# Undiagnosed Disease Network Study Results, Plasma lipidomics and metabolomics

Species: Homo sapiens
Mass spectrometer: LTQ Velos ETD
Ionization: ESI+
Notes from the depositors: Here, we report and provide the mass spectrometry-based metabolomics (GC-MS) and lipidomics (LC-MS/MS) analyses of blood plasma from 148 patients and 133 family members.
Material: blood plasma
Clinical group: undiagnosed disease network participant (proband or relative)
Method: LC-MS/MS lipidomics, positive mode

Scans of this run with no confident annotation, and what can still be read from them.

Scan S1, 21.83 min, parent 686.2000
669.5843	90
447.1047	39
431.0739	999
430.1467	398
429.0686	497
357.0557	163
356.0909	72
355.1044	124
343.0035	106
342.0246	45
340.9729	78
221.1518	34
Reads as siloxane background ion. This scan alone may not settle the call.

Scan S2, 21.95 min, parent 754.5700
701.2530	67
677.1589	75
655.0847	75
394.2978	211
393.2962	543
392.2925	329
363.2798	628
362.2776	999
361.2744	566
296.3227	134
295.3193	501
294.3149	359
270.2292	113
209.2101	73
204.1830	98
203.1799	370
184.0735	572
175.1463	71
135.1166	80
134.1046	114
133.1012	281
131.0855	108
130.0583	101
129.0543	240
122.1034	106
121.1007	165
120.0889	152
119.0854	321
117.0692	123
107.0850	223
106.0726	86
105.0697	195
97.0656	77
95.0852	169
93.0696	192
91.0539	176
Low-mass fragments fit 135.1166 C10H15+, 133.1012 C10H13+, 131.0855 C10H11+, 129.0543 C6H9O3+, 121.1007 C9H13+, 119.0854 C9H11+, 107.0850 C8H11+, 105.0697 C8H9+, 95.0852 C7H11+, 93.0696 C7H9+, 91.0539 C7H7+. Often a marker: 91.0539 (benzyl or tropylium); isomers are possible. Formula: undetermined. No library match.

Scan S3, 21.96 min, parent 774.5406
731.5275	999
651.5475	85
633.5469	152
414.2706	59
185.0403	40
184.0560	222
Ion formula probably C43H78NNaO7P+. This scan alone may not settle the call.

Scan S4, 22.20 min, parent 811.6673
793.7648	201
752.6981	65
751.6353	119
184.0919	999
Ion formula C47H92N2O6P+; adduct and structure open. This scan alone may not settle the call. Some main peaks are unassigned, so the spectrum may be mixed.

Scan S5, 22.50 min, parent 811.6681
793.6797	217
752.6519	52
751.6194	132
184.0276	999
Probably SM 42:3;O2, C47H91N2O6P, as [M+H]+. This scan alone may not settle the call.

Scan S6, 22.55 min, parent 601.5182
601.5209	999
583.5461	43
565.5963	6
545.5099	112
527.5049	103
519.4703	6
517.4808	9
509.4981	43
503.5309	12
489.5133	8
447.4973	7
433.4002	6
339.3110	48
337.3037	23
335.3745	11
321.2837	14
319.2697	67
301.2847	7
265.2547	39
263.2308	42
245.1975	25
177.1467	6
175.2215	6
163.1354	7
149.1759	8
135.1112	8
Ion formula probably C39H69O4+. This scan alone may not settle the call.

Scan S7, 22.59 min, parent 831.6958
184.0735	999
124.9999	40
C47H96N2O7P+; most likely C47H95N2O7P as [M+H]+. No structure assigned.
Fragment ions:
124.9999 C2H6O4P+
184.0735 C5H15NO4P+

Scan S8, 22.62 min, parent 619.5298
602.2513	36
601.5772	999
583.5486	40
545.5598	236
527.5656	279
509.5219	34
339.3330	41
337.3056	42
Reads as inorganic or metal-containing ion.

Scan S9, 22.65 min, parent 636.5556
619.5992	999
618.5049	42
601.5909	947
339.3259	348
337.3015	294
Ion formula probably C39H74NO5+. This scan alone may not settle the call. Some main peaks are unassigned, so the spectrum may be mixed.

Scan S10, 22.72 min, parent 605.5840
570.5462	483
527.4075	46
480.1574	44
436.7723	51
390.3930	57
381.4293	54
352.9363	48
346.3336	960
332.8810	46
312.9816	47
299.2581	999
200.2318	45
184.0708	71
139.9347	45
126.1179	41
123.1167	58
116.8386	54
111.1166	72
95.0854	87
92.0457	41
Reads as inorganic or metal-containing ion. This scan alone may not settle the call.

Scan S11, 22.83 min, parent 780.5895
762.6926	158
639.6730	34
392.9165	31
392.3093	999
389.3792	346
Ion formula probably C45H83NO7P+. This scan alone may not settle the call.

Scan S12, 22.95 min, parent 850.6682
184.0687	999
Ion formula C50H93NO7P+; adduct and structure open. Some main peaks are unassigned, so the spectrum may be mixed.

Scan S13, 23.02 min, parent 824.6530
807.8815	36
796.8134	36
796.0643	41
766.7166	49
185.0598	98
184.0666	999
Ion formula probably C48H91NO7P+. This scan alone may not settle the call. Some main peaks are unassigned, so the spectrum may be mixed.

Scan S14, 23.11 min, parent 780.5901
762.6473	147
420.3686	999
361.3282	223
Ion formula probably C45H83NO7P+.

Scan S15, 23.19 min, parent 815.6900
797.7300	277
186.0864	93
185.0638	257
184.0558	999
Ion formula probably C47H94N2O6P+. What was isolated is the M+2 isotope of that ion.

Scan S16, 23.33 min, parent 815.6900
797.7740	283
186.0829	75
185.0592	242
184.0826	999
Ion formula probably C47H94N2O6P+. What was isolated is the M+2 isotope of that ion.
